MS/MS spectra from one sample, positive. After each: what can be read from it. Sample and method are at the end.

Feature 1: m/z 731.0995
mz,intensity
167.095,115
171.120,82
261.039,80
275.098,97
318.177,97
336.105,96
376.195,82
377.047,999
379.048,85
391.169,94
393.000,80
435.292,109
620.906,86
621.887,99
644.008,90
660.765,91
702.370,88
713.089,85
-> Ranked ion formulas (unconfirmed): C31H27N2O17S+ 0.14. tR 3.8 min.

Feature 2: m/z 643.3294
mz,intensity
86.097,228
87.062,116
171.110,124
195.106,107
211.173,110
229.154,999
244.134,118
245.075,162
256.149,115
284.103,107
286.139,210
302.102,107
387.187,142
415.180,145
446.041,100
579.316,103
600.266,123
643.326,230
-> Mass differences fit CH2O2 + H2O to 579.316. Low-mass fragments fit 86.097 C5H12N+. tR 3.3 min.

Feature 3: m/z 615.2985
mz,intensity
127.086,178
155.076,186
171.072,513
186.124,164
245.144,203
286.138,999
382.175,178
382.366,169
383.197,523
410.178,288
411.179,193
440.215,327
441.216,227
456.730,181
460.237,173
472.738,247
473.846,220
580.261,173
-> Mass differences fit H2O + NH3 to 580.261. tR 3.0 min.

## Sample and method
Species named by the depositors: Homo sapiens
Instrument: maXis
Preparation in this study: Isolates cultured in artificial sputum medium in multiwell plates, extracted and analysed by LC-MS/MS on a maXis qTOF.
Material: culture
Medium: artificial sputum medium
Study: CF Strains ASM Media
Repository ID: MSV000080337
